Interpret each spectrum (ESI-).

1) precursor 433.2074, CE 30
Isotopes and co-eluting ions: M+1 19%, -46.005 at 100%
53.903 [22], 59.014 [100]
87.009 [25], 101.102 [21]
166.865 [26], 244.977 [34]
Ion formula probably C20H33O10-. A better scan would help confirm this. RT 15.9 min.
Annotated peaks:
59.014 C2H3O2-
87.009 C3H3O3-

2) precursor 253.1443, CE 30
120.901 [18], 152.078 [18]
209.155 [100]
Likely formula C14H22O4 ([M-H]-, ion C14H21O4-). The spectrum may be mixed. RT 15.9 min.
Annotated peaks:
209.155 C13H21O2- loss of CO2
Possible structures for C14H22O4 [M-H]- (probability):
C=C1C(=O)OC(CCCCCCCC)C1C(=O)O 0.26
4-methyl-2-octyl-5-oxo-2H-furan-3-carboxylic acid, CCCCCCCCC1OC(=O)C(C)=C1C(=O)O 0.03
other 0.71

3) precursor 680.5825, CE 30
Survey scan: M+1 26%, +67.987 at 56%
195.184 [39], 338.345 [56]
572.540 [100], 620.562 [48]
Ion formula probably C41H78NO6-. RT 15.9 min.
Annotated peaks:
572.540 C38H70NO2- loss of C3H8O4
620.562 C39H74NO4- loss of C2H4O2

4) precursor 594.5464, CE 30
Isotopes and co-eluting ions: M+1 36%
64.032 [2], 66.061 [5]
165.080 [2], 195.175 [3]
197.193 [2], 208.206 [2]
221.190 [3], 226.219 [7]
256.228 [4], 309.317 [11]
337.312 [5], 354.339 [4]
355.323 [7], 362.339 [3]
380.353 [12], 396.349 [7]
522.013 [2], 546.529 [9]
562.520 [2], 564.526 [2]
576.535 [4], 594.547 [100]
A weak lead: Cer 37:1;O3, C37H73NO4, [M-H]-. RT 15.9 min.
Annotated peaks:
64.032 C5H4-•
165.080 C9H11NO2-•
195.175 C13H23O-
221.190 C15H25O-
226.219 C14H28NO-
256.228 C15H30NO2-
309.317 C21H41O-
380.353 C24H46NO2-
396.349 C24H46NO3- loss of C13H26O
562.520 C36H68NO3- loss of CH4O
576.535 C37H70NO3- loss of H2O
594.547 C37H72NO4- (precursor)

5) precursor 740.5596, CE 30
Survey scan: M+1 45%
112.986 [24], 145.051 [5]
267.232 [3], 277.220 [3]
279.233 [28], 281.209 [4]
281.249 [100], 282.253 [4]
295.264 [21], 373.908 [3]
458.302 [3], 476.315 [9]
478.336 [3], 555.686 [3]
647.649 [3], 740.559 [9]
Likely formula C42H80NO7P ([M-H]-, ion C42H79NO7P-). Likely class: Glycerophospholipids. RT 15.9 min.
Annotated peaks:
145.051 C6H9O4-
279.233 C18H31O2-
281.249 C18H33O2-
295.264 C19H35O2-
476.315 C24H47NO6P-
740.559 C42H79NO7P- (precursor)

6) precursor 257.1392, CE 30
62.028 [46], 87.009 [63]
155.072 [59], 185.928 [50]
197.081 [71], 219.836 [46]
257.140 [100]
The ion is C13H21O5-. A better scan would help confirm this. The spectrum may be mixed. RT 15.9 min.

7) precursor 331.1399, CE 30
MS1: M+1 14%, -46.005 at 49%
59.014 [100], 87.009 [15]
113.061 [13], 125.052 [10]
Ion formula probably C15H23O8-. RT 15.9 min.
Annotated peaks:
59.014 C2H3O2-
87.009 C3H3O3-
113.061 C6H9O2-

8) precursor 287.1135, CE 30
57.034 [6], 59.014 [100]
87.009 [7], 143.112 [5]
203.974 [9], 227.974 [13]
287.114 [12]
Ion formula probably C13H19O7-. The spectrum may be mixed. RT 15.9 min.
Annotated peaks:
57.034 C3H5O-
59.014 C2H3O2-
87.009 C3H3O3-
287.114 C13H19O7- (precursor)

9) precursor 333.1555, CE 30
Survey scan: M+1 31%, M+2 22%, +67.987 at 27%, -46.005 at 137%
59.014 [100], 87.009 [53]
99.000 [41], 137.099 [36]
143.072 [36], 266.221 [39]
Ion formula probably C15H25O8-. RT 15.9 min.
Annotated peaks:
59.014 C2H3O2-
87.009 C3H3O3-
143.072 C7H11O3- loss of C8H14O5

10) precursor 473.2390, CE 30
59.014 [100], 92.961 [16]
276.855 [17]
Ion formula probably C23H37O10-. A better scan would help confirm this. The spectrum may be mixed. RT 15.9 min.
Annotated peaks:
59.014 C2H3O2-

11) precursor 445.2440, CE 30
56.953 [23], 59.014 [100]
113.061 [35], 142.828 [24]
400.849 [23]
Ion formula probably C22H37O9-. A better scan would help confirm this. The spectrum may be mixed. RT 15.9 min.
Annotated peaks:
59.014 C2H3O2-
113.061 C6H9O2-

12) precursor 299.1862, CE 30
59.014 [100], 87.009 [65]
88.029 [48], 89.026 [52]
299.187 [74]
Ion formula probably C16H27O5-. The spectrum may be mixed. RT 15.9 min.
Annotated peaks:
59.014 C2H3O2-
87.009 C3H3O3-
299.187 C16H27O5- (precursor)

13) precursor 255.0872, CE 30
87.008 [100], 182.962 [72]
The ion is C12H15O6-. A better scan would help confirm this. The spectrum may be mixed. RT 15.9 min.
Annotated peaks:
87.008 C3H3O3- loss of C9H12O3

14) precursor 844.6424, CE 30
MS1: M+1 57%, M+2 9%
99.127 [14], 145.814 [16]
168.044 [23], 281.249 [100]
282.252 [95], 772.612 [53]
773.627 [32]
A weak lead: PC O-38:2, C46H90NO7P, [M+HCOO]-. RT 16.0 min.

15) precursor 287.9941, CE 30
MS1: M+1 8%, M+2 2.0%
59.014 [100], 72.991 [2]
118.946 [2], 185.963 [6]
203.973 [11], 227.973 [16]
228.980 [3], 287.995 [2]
Candidate ion formulas, none certain: C6H11NO8PS- (score 0.18, explains 82%). Neutral losses: C2H4O2 to 227.973. RT 16.0 min.

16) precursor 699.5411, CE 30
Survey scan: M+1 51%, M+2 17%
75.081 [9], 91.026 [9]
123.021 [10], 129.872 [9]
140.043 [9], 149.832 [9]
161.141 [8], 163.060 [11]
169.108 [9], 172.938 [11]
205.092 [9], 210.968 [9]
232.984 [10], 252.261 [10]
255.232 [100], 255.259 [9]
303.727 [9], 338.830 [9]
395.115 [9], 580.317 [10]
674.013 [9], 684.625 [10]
Ion formula probably C40H75O9-. A better scan would help confirm this. RT 16.0 min.
Annotated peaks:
75.081 C4H11O-
255.232 C16H31O2-

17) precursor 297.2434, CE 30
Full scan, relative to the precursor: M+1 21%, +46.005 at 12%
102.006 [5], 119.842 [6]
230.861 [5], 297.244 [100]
Ion formula probably C18H33O3-. A better scan would help confirm this. RT 16.0 min.

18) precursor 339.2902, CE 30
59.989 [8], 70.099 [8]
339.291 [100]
Ion formula probably C21H39O3-. A better scan would help confirm this. The spectrum may be mixed. RT 16.0 min.

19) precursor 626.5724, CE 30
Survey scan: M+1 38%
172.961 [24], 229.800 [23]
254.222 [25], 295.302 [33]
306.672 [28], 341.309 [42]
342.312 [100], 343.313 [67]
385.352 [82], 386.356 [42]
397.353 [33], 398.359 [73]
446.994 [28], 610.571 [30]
Ion formula probably C38H76NO5-. Much of the strong signal is not assigned to this ion. RT 16.0 min.

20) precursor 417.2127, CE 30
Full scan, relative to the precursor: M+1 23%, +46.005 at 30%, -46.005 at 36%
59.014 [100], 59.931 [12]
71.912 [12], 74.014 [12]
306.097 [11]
The ion is C20H33O9-. A better scan would help confirm this. RT 16.0 min.
Annotated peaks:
59.014 C2H3O2-

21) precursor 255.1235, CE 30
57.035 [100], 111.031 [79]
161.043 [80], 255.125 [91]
Ion formula probably C13H19O5-. A better scan would help confirm this. The spectrum may be mixed. RT 16.0 min.
Annotated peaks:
57.035 C3H5O- loss of C10H14O4
111.031 C2H7O5- loss of C11H12
255.125 C13H19O5- (precursor)
Possible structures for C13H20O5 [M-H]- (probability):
Tricladic acid A, C=C(C(=O)O)C(=CCCCCCC(C)O)C(=O)O 0.07
Tricladic acid B, C=C(C(=O)O)C(=CCCCCC(O)CC)C(=O)O 0.04
Tricladic acid C, C=C(C(=O)O)C(=CCCCCCCCO)C(=O)O 0.03
other 0.86

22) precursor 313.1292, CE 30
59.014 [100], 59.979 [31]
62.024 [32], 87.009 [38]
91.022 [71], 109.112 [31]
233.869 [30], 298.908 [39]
Ion formula probably C15H21O7-. Another ion of the same compound would help confirm this. The spectrum may be mixed. RT 16.0 min.

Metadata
Source: Caenorhabditis elegans
Mass spectrometer: Thermo Orbitrap ID-X Tribrid
Preparation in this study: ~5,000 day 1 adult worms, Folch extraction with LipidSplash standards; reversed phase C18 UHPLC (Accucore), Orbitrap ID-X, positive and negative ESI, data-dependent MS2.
Genotype: wild type
Material: whole worms (day 1 adults)
Time: day 1 adult
Method: negative mode lipidomics, C18
Medium: NGM plates with OP50, 51 mM NaCl
Data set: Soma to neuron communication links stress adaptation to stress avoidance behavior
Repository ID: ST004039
